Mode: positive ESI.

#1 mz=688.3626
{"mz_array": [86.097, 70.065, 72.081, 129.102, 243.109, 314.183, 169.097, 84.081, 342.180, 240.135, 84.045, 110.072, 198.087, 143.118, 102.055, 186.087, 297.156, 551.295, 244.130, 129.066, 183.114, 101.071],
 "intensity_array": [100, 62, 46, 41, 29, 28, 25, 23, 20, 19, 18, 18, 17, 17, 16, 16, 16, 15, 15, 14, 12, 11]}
Low-mass fragments fit 129.066 C5H9N2O2+, 102.055 C4H8NO2+, 101.071 C4H9N2O+, 86.097 C5H12N+, 84.081 C5H10N+, 84.045 C4H6NO+, 72.081 C4H10N+, 70.065 C4H8N+. Retention 135 s.

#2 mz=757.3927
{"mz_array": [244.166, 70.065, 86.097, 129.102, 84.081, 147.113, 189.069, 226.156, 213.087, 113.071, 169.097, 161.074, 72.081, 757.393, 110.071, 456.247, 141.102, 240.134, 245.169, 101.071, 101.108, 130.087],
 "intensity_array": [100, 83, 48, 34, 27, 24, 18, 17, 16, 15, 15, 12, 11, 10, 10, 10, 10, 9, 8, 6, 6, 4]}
Low-mass fragments fit 147.113 C6H15N2O2+, 113.071 C5H9N2O+, 110.071 C5H8N3+, 101.108 C5H13N2+, 101.071 C4H9N2O+, 86.097 C5H12N+, 84.081 C5H10N+, 72.081 C4H10N+, 70.065 C4H8N+. Retention 147 s.

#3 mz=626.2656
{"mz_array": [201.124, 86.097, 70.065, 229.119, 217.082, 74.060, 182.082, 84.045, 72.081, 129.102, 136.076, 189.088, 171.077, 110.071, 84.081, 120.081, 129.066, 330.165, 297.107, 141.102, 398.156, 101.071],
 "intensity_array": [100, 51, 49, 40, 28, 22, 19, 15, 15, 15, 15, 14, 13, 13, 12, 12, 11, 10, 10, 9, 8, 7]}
Tentatively CC(C)CC(NC(=O)C(N)CC(=O)O)C(=O)NC(C(=O)NC(CC(=O)O)C(=O)NC(Cc1ccc(O)cc1)C(=O)O)C(C)O or a related isomer (C27H39N5O12, [M+H]+). Likely class: Polypeptides. Confidence 0.52. Retention 147 s.
Structure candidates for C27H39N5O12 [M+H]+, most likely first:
CC(C)CC(NC(=O)C(N)CC(=O)O)C(=O)NC(C(=O)NC(CC(=O)O)C(=O)NC(Cc1ccc(O)cc1)C(=O)O)C(C)O (0.52)
none of these (0.48)
Peak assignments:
398.156 C17H24N3O8+
330.165 C14H24N3O6+
297.107 C13H17N2O6+
229.119 C10H17N2O4+
217.082 C8H13N2O5+
201.124 C9H17N2O3+
189.088 C7H13N2O4+
182.082 C9H12NO3+
171.077 C7H11N2O3+
141.102 C7H13N2O+
136.076 C8H10NO+
129.066 C5H9N2O2+
120.081 C8H10N+
110.071 C5H8N3+
101.071 C4H9N2O+
86.097 C5H12N+
84.081 C5H10N+
84.045 C4H6NO+
74.060 C3H8NO+
72.081 C4H10N+
70.065 C4H8N+

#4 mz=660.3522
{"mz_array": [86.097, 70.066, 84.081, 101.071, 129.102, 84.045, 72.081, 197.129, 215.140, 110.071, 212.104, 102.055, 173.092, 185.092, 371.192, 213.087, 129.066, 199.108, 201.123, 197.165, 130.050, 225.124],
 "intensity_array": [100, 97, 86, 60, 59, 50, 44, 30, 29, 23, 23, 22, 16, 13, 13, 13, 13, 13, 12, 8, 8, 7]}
Ion C28H50N7O11+, likely [M+H]+ of C28H49N7O11; structure open. This scan alone may not settle the call. Confidence 0.78. Retention 135 s.
Peak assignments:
225.124 C11H17N2O3+
215.140 C10H19N2O3+
213.087 C9H13N2O4+
212.104 C9H14N3O3+
201.123 C9H17N2O3+
199.108 C9H15N2O3+
197.165 C11H21N2O+
197.129 C10H17N2O2+
185.092 C8H13N2O3+
173.092 C7H13N2O3+
130.050 C5H8NO3+
129.066 C5H9N2O2+
110.071 C5H8N3+
102.055 C4H8NO2+
101.071 C4H9N2O+
86.097 C5H12N+
84.081 C5H10N+
84.045 C4H6NO+
72.081 C4H10N+
70.066 C4H8N+

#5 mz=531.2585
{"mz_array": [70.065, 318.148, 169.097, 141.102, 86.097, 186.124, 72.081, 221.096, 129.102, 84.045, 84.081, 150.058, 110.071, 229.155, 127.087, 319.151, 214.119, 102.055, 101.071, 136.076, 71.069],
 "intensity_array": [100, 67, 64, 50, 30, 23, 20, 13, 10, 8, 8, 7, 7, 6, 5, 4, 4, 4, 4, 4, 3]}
Ion formula probably C22H39N6O7S+. Confidence 0.70. Retention 136 s.
Structure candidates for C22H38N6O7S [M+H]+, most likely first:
CSCCC(NC(=O)C(C)NC(=O)C1CCCN1C(=O)C(NC(=O)C(N)CC(N)=O)C(C)C)C(=O)O (in silico) (0.17)
none of these (0.83)
Peak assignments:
229.155 C11H21N2O3+
214.119 C9H16N3O3+
186.124 C8H16N3O2+
169.097 C8H13N2O2+
150.058 C5H12NO2S+
141.102 C7H13N2O+
127.087 C6H11N2O+
110.071 C5H8N3+
102.055 C4H8NO2+
86.097 C5H12N+
84.081 C5H10N+
84.045 C4H6NO+
72.081 C4H10N+
70.065 C4H8N+

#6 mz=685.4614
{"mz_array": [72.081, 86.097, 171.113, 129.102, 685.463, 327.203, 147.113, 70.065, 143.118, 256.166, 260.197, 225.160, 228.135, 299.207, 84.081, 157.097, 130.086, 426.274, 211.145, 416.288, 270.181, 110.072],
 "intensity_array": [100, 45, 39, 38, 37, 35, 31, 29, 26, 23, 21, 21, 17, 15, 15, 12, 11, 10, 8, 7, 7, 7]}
Ion C32H61N8O8+, likely [M+H]+ of C32H60N8O8; structure open. Confidence 0.82. Retention 144 s.
Peak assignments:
685.463 precursor
299.207 C14H27N4O3+
270.181 C13H24N3O3+
260.197 C12H26N3O3+
256.166 C12H22N3O3+
228.135 C10H18N3O3+
225.160 C12H21N2O2+
211.145 C11H19N2O2+
171.113 C8H15N2O2+
157.097 C7H13N2O2+
147.113 C6H15N2O2+
143.118 C7H15N2O+
130.086 C6H12NO2+
110.072 C5H8N3+
86.097 C5H12N+
84.081 C5H10N+
72.081 C4H10N+
70.065 C4H8N+

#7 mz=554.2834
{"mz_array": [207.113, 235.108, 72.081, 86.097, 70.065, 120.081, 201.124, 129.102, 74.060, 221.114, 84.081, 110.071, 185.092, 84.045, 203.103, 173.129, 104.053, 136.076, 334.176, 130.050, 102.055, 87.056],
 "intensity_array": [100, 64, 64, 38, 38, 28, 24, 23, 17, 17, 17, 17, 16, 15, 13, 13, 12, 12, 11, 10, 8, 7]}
Ion formula probably C25H40N5O9+. Confidence 0.58. Retention 140 s.
Peak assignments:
334.176 C17H24N3O4+
235.108 C12H15N2O3+
221.114 C8H17N2O5+
207.113 C11H15N2O2+
203.103 C8H15N2O4+
201.124 C9H17N2O3+
185.092 C8H13N2O3+
173.129 C8H17N2O2+
136.076 C8H10NO+
130.050 C5H8NO3+
120.081 C8H10N+
110.071 C5H8N3+
102.055 C4H8NO2+
87.056 C3H7N2O+
86.097 C5H12N+
84.081 C5H10N+
84.045 C4H6NO+
74.060 C3H8NO+
72.081 C4H10N+
70.065 C4H8N+

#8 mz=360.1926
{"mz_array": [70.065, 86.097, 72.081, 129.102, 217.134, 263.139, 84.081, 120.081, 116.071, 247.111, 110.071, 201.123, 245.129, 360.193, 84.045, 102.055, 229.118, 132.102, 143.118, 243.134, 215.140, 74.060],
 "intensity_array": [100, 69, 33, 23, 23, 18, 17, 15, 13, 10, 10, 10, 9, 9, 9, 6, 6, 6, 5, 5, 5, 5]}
Ion C19H26N3O4+, likely [M+H]+ of C19H25N3O4; structure open. Confidence 0.88. Retention 141 s.
Structure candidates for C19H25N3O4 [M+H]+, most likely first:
Pro-Phe-Pro, O=C(NC(Cc1ccccc1)C(=O)N1CCCC1C(=O)O)C1CCCN1 (0.49)
Phe-Pro-Pro, NC(Cc1ccccc1)C(=O)N1CCCC1C(=O)N1CCCC1C(=O)O (0.06)
none of these (0.45)
Peak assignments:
360.193 precursor
263.139 C14H19N2O3+ (loss of C5H7NO)
247.111 C18H15O+
245.129 C14H17N2O2+
243.134 C11H19N2O4+
229.118 C10H17N2O4+
217.134 C13H17N2O+
215.140 C10H19N2O3+
201.123 C9H17N2O3+
143.118 C7H15N2O+
132.102 C6H14NO2+
120.081 C8H10N+
116.071 C5H10NO2+
110.071 C5H8N3+
102.055 C4H8NO2+
86.097 C5H12N+
84.081 C5H10N+
84.045 C4H6NO+
74.060 C3H8NO+
72.081 C4H10N+
70.065 C4H8N+

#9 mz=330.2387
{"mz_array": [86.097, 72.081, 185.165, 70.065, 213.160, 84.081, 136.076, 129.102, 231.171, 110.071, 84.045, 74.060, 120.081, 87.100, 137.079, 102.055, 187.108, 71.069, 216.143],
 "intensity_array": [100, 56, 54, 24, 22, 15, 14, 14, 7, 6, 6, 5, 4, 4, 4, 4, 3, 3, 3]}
Ion C16H32N3O4+, likely [M+H]+ of C16H31N3O4; structure open. Confidence 0.98. Retention 139 s.
Structure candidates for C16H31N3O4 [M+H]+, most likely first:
Leu-Val-Val, CC(C)CC(N)C(=O)NC(C(=O)NC(C(=O)O)C(C)C)C(C)C (0.11)
Ile-Val-Val, CCC(C)C(N)C(=O)NC(C(=O)NC(C(=O)O)C(C)C)C(C)C (0.05)
Val-Ile-Val, CCC(C)C(NC(=O)C(N)C(C)C)C(=O)NC(C(=O)O)C(C)C (0.05)
Val-Leu-Val, CC(C)CC(NC(=O)C(N)C(C)C)C(=O)NC(C(=O)O)C(C)C (0.03)
none of these (0.76)
Peak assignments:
231.171 C11H23N2O3+ (loss of C5H9NO)
213.160 C11H21N2O2+
185.165 C10H21N2O+
136.076 C8H10NO+
120.081 C8H10N+
110.071 C5H8N3+
86.097 C5H12N+
84.081 C5H10N+
84.045 C4H6NO+
74.060 C3H8NO+
72.081 C4H10N+
70.065 C4H8N+

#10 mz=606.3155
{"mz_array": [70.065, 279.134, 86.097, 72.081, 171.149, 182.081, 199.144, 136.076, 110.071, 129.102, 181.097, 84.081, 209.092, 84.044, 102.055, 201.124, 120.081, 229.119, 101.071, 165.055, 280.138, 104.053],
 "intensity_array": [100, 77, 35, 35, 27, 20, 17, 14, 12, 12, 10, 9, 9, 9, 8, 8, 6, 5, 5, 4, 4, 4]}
Ion formula probably C29H44N5O9+. Confidence 0.69. Retention 140 s.
Structure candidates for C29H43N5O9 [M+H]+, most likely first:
CC(C)C(N)C(=O)NC(C(=O)NC(CCC(=O)O)C(=O)N1CCCC1C(=O)NC(Cc1ccc(O)cc1)C(=O)O)C(C)C (in silico) (0.11)
none of these (0.89)
Peak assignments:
279.134 C14H19N2O4+
229.119 C10H17N2O4+
209.092 C10H13N2O3+
201.124 C9H17N2O3+
199.144 C10H19N2O2+
182.081 C9H12NO3+
181.097 C9H13N2O2+
171.149 C9H19N2O+
165.055 C9H9O3+
136.076 C8H10NO+
120.081 C8H10N+
110.071 C5H8N3+
102.055 C4H8NO2+
101.071 C4H9N2O+
86.097 C5H12N+
84.081 C5H10N+
84.044 C4H6NO+
72.081 C4H10N+
70.065 C4H8N+

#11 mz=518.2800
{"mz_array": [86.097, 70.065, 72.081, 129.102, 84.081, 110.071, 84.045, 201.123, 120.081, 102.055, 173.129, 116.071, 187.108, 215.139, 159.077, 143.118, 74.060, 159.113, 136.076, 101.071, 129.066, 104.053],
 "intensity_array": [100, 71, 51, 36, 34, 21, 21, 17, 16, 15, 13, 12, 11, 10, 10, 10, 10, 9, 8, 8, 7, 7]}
Ion formula probably C22H40N5O9+. This scan alone may not settle the call. Confidence 0.70. Retention 139 s.
Peak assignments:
215.139 C10H19N2O3+
201.123 C9H17N2O3+
187.108 C8H15N2O3+
173.129 C8H17N2O2+
159.113 C7H15N2O2+
159.077 C6H11N2O3+
143.118 C7H15N2O+
136.076 C8H10NO+
129.066 C5H9N2O2+
120.081 C8H10N+
116.071 C5H10NO2+
110.071 C5H8N3+
102.055 C4H8NO2+
101.071 C4H9N2O+
86.097 C5H12N+
84.081 C5H10N+
84.045 C4H6NO+
74.060 C3H8NO+
72.081 C4H10N+
70.065 C4H8N+

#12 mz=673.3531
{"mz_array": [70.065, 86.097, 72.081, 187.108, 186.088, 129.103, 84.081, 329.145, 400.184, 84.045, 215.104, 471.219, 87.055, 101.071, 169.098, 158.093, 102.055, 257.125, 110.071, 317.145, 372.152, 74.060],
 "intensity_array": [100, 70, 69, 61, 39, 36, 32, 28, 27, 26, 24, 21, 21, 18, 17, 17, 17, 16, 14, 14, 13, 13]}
Ion formula probably C28H49N8O11+. This scan alone may not settle the call. Confidence 0.55. Retention 135 s.
Peak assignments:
471.219 C19H31N6O8+
400.184 C16H26N5O7+
372.152 C14H22N5O7+
187.108 C8H15N2O3+
186.088 C7H12N3O3+
169.098 C8H13N2O2+
158.093 C6H12N3O2+
110.071 C5H8N3+
102.055 C4H8NO2+
101.071 C4H9N2O+
87.055 C3H7N2O+
86.097 C5H12N+
84.081 C5H10N+
84.045 C4H6NO+
74.060 C3H8NO+
72.081 C4H10N+
70.065 C4H8N+

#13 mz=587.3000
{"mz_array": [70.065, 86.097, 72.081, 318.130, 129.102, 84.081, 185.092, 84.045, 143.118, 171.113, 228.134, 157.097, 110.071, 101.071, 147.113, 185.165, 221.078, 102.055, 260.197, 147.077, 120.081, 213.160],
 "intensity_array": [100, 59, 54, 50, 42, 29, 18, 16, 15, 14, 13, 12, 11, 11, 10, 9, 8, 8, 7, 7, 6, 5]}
Ion C25H43N6O10+, likely [M+H]+ of C25H42N6O10; structure open. This scan alone may not settle the call. Confidence 0.79. Retention 145 s.
Peak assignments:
318.130 C12H20N3O7+
260.197 C12H26N3O3+
228.134 C10H18N3O3+
213.160 C11H21N2O2+
185.165 C10H21N2O+
185.092 C8H13N2O3+
171.113 C8H15N2O2+
157.097 C7H13N2O2+
147.113 C6H15N2O2+
147.077 C5H11N2O3+
143.118 C7H15N2O+
120.081 C8H10N+
110.071 C5H8N3+
102.055 C4H8NO2+
101.071 C4H9N2O+
86.097 C5H12N+
84.081 C5H10N+
84.045 C4H6NO+
72.081 C4H10N+
70.065 C4H8N+

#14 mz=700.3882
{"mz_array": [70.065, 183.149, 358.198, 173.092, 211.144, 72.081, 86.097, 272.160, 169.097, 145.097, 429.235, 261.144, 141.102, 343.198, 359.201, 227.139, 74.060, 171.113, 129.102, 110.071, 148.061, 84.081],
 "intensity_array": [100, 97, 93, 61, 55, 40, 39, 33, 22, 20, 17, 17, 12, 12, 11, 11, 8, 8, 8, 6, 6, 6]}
Ion C31H54N7O11+, likely [M+H]+ of C31H53N7O11; structure open. Confidence 0.79. Retention 148 s.
Structure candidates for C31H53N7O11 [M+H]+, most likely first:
CC(C)CC(NC(=O)C1CCCN1C(=O)C(C)NC(=O)C(NC(=O)C(C)NC(=O)C(N)C(C)O)C(C)C)C(=O)NC(CCC(=O)O)C(=O)O (in silico) (0.13)
none of these (0.87)
Peak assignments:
272.160 C12H22N3O4+
261.144 C11H21N2O5+
227.139 C11H19N2O3+
211.144 C11H19N2O2+
183.149 C10H19N2O+
173.092 C7H13N2O3+
171.113 C8H15N2O2+
169.097 C8H13N2O2+
148.061 C5H10NO4+
145.097 C6H13N2O2+
141.102 C7H13N2O+
110.071 C5H8N3+
86.097 C5H12N+
84.081 C5H10N+
74.060 C3H8NO+
72.081 C4H10N+
70.065 C4H8N+

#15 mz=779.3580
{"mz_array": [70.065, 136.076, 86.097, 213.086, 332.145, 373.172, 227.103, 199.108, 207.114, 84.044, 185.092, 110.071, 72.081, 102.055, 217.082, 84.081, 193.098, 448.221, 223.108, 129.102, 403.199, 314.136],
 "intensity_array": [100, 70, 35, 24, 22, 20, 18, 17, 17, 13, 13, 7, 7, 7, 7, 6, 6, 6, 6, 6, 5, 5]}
Ion C34H51N8O13+, likely [M+H]+ of C34H50N8O13; structure open. Likely class: Polypeptides. Confidence 0.76. Retention 137 s.
Peak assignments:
227.103 C10H15N2O4+
223.108 C11H15N2O3+
217.082 C8H13N2O5+
207.114 C11H15N2O2+
199.108 C9H15N2O3+
193.098 C10H13N2O2+
185.092 C8H13N2O3+
136.076 C8H10NO+
110.071 C5H8N3+
102.055 C4H8NO2+
86.097 C5H12N+
84.081 C5H10N+
84.044 C4H6NO+
72.081 C4H10N+
70.065 C4H8N+

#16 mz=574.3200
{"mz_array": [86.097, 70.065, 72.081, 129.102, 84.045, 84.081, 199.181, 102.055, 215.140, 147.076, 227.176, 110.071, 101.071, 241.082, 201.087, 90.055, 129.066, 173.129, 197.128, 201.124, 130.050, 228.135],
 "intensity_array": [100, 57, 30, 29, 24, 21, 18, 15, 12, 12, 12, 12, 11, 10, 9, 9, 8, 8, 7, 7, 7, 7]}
Ion formula probably C24H44N7O9+. This ion alone may not settle the call. Confidence 0.89. Retention 136 s.
Peak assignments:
228.135 C10H18N3O3+
227.176 C12H23N2O2+
215.140 C10H19N2O3+
201.124 C9H17N2O3+
201.087 C8H13N2O4+
199.181 C11H23N2O+
197.128 C10H17N2O2+
173.129 C8H17N2O2+
147.076 C5H11N2O3+
130.050 C5H8NO3+
129.066 C5H9N2O2+
110.071 C5H8N3+
102.055 C4H8NO2+
101.071 C4H9N2O+
90.055 C3H8NO2+
86.097 C5H12N+
84.081 C5H10N+
84.045 C4H6NO+
72.081 C4H10N+
70.065 C4H8N+

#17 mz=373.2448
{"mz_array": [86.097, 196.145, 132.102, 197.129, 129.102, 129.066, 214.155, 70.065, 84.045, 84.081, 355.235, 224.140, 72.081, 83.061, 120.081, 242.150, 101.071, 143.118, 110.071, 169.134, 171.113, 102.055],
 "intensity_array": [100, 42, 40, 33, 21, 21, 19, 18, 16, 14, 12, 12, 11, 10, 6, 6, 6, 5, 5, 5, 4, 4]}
Tentatively Gln-Leu-Ile, CCC(C)C(NC(=O)C(CC(C)C)NC(=O)C(N)CCC(N)=O)C(=O)O or a related isomer (C17H32N4O5, [M+H]+). Confidence 0.52. Retention 146 s.
Structure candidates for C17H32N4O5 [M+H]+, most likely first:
Gln-Ile-Leu, CCC(C)C(NC(=O)C(N)CCC(N)=O)C(=O)NC(CC(C)C)C(=O)O (0.08)
Gln-Leu-Ile, CCC(C)C(NC(=O)C(CC(C)C)NC(=O)C(N)CCC(N)=O)C(=O)O (0.05)
Gln-Leu-Leu, CC(C)CC(NC(=O)C(CC(C)C)NC(=O)C(N)CCC(N)=O)C(=O)O (0.05)
none of these (0.82)
Peak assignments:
355.235 C17H31N4O4+ (loss of H2O)
242.150 C11H20N3O3+
224.140 C11H18N3O2+
214.155 C10H20N3O2+
197.129 C10H17N2O2+
196.145 C10H18N3O+
171.113 C8H15N2O2+
169.134 C9H17N2O+
143.118 C7H15N2O+
132.102 C6H14NO2+
129.066 C5H9N2O2+
120.081 C8H10N+
110.071 C5H8N3+
101.071 C4H9N2O+
86.097 C5H12N+
84.081 C5H10N+
84.045 C4H6NO+
83.061 C4H7N2+
72.081 C4H10N+
70.065 C4H8N+

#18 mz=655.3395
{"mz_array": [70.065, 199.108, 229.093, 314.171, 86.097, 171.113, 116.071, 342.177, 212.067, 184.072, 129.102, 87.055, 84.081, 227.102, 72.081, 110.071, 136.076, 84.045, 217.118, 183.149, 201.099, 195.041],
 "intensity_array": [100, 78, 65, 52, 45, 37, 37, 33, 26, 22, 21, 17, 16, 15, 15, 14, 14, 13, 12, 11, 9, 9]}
Ion formula probably C28H47N8O10+. Likely class: Polypeptides. Confidence 0.75. Retention 147 s.
Peak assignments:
314.171 C14H24N3O5+
229.093 C8H13N4O4+
227.102 C10H15N2O4+
217.118 C9H17N2O4+
212.067 C8H10N3O4+
201.099 C7H13N4O3+
199.108 C9H15N2O3+
184.072 C7H10N3O3+
183.149 C10H19N2O+
171.113 C8H15N2O2+
136.076 C8H10NO+
116.071 C5H10NO2+
110.071 C5H8N3+
87.055 C3H7N2O+
86.097 C5H12N+
84.081 C5H10N+
84.045 C4H6NO+
72.081 C4H10N+
70.065 C4H8N+

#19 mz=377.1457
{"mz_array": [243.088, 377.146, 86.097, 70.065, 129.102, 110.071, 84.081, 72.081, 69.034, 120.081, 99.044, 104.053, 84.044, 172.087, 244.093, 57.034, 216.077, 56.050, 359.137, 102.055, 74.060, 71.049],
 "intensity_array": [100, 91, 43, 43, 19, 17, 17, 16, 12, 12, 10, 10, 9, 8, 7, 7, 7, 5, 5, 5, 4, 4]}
Likely Riboflavin, Cc1cc2nc3c(=O)[nH]c(=O)nc-3n(CC(O)C(O)C(O)CO)c2cc1C (C17H20N4O6, [M+H]+). Likely class: Pteridines and derivatives. Confidence 0.87. Retention 143 s.
Structure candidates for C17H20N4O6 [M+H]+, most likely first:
Riboflavin, Cc1cc2nc3c(=O)[nH]c(=O)nc-3n(CC(O)C(O)C(O)CO)c2cc1C (0.87)
none of these (0.13)
Peak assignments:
377.146 precursor
359.137 C17H19N4O5+ (loss of H2O)
216.077 C11H10N3O2+
172.087 C10H10N3+
120.081 C8H10N+
110.071 C5H8N3+
102.055 C4H8NO2+
99.044 C5H7O2+
86.097 C5H12N+
84.081 C5H10N+
84.044 C4H6NO+
74.060 C3H8NO+
72.081 C4H10N+
71.049 C4H7O+
70.065 C4H8N+
69.034 C4H5O+
57.034 C3H5O+
56.050 C3H6N+

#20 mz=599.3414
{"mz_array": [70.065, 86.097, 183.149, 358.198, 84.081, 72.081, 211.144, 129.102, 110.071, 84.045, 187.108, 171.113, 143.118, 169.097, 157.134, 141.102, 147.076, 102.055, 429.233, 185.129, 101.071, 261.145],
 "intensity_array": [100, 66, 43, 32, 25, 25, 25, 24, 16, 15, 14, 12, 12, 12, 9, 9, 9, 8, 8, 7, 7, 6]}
Ion formula probably C27H47N6O9+. Confidence 0.67. Retention 141 s.
Peak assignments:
429.233 C19H33N4O7+
358.198 C16H28N3O6+
211.144 C11H19N2O2+
187.108 C8H15N2O3+
185.129 C9H17N2O2+
183.149 C10H19N2O+
171.113 C8H15N2O2+
169.097 C8H13N2O2+
157.134 C8H17N2O+
147.076 C5H11N2O3+
143.118 C7H15N2O+
141.102 C7H13N2O+
110.071 C5H8N3+
102.055 C4H8NO2+
101.071 C4H9N2O+
86.097 C5H12N+
84.081 C5H10N+
84.045 C4H6NO+
72.081 C4H10N+
70.065 C4H8N+

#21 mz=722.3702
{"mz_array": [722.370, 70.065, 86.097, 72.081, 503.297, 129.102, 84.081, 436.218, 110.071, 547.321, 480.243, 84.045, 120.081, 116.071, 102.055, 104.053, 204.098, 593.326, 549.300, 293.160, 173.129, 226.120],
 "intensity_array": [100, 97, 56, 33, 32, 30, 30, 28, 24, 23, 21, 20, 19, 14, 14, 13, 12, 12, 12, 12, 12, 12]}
Ion C31H53N7NaO11+, likely [M+Na]+ of C31H53N7O11; structure open. This ion alone may not settle the call. Confidence 0.73. Retention 148 s.
Peak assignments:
722.370 precursor
593.326 C26H46N6NaO8+
204.098 C7H14N3O4+
173.129 C8H17N2O2+
120.081 C8H10N+
116.071 C5H10NO2+
110.071 C5H8N3+
102.055 C4H8NO2+
86.097 C5H12N+
84.081 C5H10N+
84.045 C4H6NO+
72.081 C4H10N+
70.065 C4H8N+

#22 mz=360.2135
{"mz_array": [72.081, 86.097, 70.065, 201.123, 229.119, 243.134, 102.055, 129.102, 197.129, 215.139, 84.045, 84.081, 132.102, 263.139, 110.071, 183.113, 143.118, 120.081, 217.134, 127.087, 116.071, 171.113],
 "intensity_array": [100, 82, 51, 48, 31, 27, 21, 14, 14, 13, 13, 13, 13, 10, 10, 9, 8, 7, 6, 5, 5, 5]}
Ion C16H30N3O6+, likely [M+H]+ of C16H29N3O6; structure open. This scan alone may not settle the call. Confidence 0.88. Retention 136 s.
Peak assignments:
263.139 C14H19N2O3+ (loss of C2H11NO3)
243.134 C11H19N2O4+
229.119 C10H17N2O4+
217.134 C13H17N2O+
215.139 C10H19N2O3+
201.123 C9H17N2O3+
197.129 C10H17N2O2+
183.113 C9H15N2O2+
171.113 C8H15N2O2+
143.118 C7H15N2O+
132.102 C6H14NO2+
127.087 C6H11N2O+
120.081 C8H10N+
116.071 C5H10NO2+
110.071 C5H8N3+
102.055 C4H8NO2+
86.097 C5H12N+
84.081 C5H10N+
84.045 C4H6NO+
72.081 C4H10N+
70.065 C4H8N+

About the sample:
Sample origin: Mus musculus
MS platform: Q Exactive
Sample: material: duodenum; method: reverse phase C18, positive ESI, Q Exactive; extract: methanol-water (1:1)
Title: ABX 3D Mouse Plates 1-16
